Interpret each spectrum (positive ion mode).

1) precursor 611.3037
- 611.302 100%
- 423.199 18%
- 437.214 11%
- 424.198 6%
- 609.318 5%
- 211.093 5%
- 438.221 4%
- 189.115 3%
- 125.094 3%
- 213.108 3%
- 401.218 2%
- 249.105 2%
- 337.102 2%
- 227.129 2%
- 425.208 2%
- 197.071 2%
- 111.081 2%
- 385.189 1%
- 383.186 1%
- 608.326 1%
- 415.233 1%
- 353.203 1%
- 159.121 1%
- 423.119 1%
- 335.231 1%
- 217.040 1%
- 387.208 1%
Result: Tentative composition C29H48NaO12+. It comes off at 5.6 min.
Peak formulas, by exact mass: 111.081 C7H11O+; 125.094 C6H14NaO+; 211.093 C9H16NaO4+; 213.108 C9H18NaO4+; 227.129 C12H19O4+; 335.231 C22H32NaO+; 385.189 C19H29O8+; 611.302 C29H48NaO12+ (precursor)

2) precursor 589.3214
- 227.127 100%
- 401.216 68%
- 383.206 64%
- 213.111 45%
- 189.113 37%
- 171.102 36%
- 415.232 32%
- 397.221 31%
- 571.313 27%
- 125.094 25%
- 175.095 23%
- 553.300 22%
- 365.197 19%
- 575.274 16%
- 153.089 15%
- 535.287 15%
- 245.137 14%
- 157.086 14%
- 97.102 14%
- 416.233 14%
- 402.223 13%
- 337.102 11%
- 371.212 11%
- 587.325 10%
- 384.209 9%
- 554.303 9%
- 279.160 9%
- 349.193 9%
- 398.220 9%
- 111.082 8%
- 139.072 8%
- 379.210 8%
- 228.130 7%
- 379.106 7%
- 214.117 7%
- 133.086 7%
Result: Tentative composition C29H49O12+. It comes off at 5.6 min.
Peak formulas, by exact mass: 97.102 C7H13+; 111.082 C7H11O+; 133.086 C6H13O3+; 157.086 C8H13O3+; 171.102 C9H15O3+; 175.095 C8H15O4+; 189.113 C9H17O4+; 213.111 C11H17O4+; 227.127 C12H19O4+; 245.137 C12H21O5+; 279.160 C16H23O4+; 365.197 C20H29O6+; 379.210 C21H31O6+; 383.206 C20H31O7+; 397.221 C21H33O7+; 401.216 C20H33O8+; 415.232 C21H35O8+; 535.287 C29H43O9+ loss of 3 H2O; 553.300 C29H45O10+ loss of 2 H2O; 571.313 C29H47O11+ loss of H2O

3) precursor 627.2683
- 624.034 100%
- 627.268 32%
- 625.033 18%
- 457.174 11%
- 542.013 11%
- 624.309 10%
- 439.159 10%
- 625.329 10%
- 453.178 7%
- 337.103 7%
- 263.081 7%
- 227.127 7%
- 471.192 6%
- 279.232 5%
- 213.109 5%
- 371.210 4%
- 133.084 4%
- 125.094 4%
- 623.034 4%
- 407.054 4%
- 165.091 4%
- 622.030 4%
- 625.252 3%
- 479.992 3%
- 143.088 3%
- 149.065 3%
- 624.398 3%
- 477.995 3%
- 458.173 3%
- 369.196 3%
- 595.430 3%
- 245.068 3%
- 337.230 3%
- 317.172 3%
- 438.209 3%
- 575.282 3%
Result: Tentative composition C36H39N2O8+. This ion alone may not settle the call. Much of the strong signal is not assigned to this ion. It comes off at 5.7 min.

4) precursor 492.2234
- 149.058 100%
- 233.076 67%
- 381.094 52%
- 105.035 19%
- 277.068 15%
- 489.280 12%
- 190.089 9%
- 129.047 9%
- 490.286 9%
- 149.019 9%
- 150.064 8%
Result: The ion is C25H34NO9+. This ion alone may not settle the call. Much of the strong signal is not assigned to this ion. It comes off at 5.7 min.

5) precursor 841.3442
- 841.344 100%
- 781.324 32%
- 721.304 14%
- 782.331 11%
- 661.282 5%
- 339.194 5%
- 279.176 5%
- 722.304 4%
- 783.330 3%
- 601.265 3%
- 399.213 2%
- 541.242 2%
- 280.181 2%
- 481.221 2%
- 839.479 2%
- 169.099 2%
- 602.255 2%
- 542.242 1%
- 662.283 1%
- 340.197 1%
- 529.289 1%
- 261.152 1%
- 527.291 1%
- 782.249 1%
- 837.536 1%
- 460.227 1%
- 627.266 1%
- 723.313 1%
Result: Mass differences fit C2H4O2 to 781.324, C6H12O6 to 661.282. It comes off at 5.7 min.

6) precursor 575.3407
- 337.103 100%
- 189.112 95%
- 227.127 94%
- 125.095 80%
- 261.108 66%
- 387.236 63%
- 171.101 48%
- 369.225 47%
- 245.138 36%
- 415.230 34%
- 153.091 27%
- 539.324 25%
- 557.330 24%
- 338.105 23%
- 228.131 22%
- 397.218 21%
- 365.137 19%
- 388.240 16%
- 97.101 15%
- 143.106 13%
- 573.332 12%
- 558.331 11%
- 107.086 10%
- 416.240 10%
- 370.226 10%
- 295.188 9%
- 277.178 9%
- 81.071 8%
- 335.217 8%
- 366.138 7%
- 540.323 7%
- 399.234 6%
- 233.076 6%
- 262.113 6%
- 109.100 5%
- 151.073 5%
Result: The ion is C29H51O11+. Likely class: Glycerolipids. It comes off at 5.7 min.
Peak formulas, by exact mass: 81.071 C6H9+; 97.101 C7H13+; 107.086 C8H11+; 109.100 C8H13+; 125.095 C8H13O+; 143.106 C8H15O2+; 153.091 C9H13O2+; 171.101 C9H15O3+; 189.112 C9H17O4+; 227.127 C12H19O4+; 245.138 C12H21O5+; 277.178 C17H25O3+; 295.188 C17H27O4+; 369.225 C20H33O6+; 387.236 C20H35O7+; 397.218 C21H33O7+; 399.234 C21H35O7+; 415.230 C21H35O8+; 539.324 C29H47O9+ loss of 2 H2O; 557.330 C29H49O10+ loss of H2O

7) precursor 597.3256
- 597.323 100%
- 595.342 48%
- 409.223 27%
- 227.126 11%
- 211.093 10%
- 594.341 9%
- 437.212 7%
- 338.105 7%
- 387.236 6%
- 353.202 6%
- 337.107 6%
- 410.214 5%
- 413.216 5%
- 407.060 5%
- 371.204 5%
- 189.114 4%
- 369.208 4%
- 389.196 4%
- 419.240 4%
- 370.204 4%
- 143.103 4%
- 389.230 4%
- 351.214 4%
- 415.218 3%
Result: The ion is C29H50NaO11+. A better scan would help confirm this. It comes off at 5.8 min.

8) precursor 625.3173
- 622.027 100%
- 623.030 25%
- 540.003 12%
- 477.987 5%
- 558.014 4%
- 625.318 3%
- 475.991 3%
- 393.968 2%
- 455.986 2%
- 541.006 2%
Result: Tentative composition C30H50NaO12+. A better scan would help confirm this. Much of the strong signal is not assigned to this ion. It comes off at 5.9 min.

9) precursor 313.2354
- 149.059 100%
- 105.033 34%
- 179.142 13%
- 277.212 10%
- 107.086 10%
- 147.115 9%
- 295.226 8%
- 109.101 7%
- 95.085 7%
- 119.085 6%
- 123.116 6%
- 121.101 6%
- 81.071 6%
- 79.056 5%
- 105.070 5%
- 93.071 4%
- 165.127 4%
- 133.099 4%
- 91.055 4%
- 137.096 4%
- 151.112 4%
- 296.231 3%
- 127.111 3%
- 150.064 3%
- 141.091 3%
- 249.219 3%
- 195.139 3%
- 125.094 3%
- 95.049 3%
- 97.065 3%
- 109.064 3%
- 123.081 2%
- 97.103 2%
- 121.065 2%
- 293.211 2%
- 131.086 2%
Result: The ion is C18H33O4+. A better scan would help confirm this. It comes off at 5.9 min.
Peak formulas, by exact mass: 79.056 C6H7+; 81.071 C6H9+; 93.071 C7H9+; 95.085 C7H11+; 105.033 C7H5O+; 105.070 C8H9+; 107.086 C8H11+; 109.101 C8H13+; 119.085 C9H11+; 121.101 C9H13+; 123.116 C9H15+; 147.115 C11H15+; 149.059 C9H9O2+; 165.127 C11H17O+; 179.142 C12H19O+; 295.226 C18H31O3+ loss of H2O

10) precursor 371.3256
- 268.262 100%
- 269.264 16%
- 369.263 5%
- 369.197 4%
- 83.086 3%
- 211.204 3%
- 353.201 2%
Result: Tentative composition C21H43N2O3+. It comes off at 5.9 min.
Peak formulas, by exact mass: 268.262 C17H34NO+

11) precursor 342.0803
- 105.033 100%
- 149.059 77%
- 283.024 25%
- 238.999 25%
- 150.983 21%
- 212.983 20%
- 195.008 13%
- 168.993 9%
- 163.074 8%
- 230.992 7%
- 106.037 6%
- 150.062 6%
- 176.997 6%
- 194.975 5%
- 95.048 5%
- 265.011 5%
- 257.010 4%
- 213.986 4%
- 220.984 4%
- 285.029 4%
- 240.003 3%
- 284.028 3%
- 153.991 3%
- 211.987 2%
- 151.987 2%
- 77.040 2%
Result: Probably not a sample metabolite as such: calcium adduct ion, CaC17H19N2OCl+. It comes off at 6.0 min.

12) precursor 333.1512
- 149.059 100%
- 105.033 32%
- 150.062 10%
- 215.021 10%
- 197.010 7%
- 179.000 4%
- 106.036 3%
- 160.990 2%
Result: [M+NH4]+ of C18H18O5; best candidate, uncertain: Diethylene glycol dibenzoate, O=C(OCCOCCOC(=O)c1ccccc1)c1ccccc1. The selected precursor is its M+1 isotope peak. It comes off at 6.0 min.

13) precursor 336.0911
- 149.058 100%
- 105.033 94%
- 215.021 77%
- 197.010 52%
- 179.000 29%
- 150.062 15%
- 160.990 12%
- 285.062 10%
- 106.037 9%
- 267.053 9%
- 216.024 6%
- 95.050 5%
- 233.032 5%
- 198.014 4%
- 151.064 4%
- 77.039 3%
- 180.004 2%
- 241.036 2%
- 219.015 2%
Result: Probably not a sample metabolite as such: calcium adduct ion, CaC11H22NO8+. It comes off at 6.1 min.

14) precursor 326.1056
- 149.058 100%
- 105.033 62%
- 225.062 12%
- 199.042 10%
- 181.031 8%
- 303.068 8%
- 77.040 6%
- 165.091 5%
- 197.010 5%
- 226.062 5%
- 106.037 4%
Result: Tentative formulas, best first: C18H16NO5+ (score 0.18, explains 88%). It comes off at 6.1 min.

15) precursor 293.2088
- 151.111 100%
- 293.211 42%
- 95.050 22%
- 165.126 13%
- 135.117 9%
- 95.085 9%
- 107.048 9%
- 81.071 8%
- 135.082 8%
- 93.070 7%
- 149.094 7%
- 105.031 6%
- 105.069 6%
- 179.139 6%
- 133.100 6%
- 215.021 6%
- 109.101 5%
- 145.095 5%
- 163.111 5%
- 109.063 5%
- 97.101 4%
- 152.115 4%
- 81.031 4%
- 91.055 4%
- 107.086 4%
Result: The ion is C18H29O3+. A better scan would help confirm this. It comes off at 6.2 min.
Peak formulas, by exact mass: 81.071 C6H9+; 91.055 C7H7+; 93.070 C7H9+; 95.050 C6H7O+; 95.085 C7H11+; 97.101 C7H13+; 105.069 C8H9+; 107.048 C7H7O+; 107.086 C8H11+; 109.101 C8H13+; 133.100 C10H13+; 135.082 C9H11O+; 135.117 C10H15+; 151.111 C10H15O+; 163.111 C11H15O+; 165.126 C11H17O+; 293.211 C18H29O3+ (precursor)

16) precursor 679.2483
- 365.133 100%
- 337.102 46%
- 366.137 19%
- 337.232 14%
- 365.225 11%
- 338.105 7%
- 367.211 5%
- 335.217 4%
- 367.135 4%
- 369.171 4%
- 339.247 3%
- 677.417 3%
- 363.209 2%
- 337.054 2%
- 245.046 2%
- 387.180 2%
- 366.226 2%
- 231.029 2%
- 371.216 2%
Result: Likely formula C19H20O5 ([2M+Na]+, ion C38H40NaO10+). This ion alone may not settle the call. It comes off at 6.3 min.

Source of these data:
Species: Homo sapiens
Acquired on: maXis
Preparation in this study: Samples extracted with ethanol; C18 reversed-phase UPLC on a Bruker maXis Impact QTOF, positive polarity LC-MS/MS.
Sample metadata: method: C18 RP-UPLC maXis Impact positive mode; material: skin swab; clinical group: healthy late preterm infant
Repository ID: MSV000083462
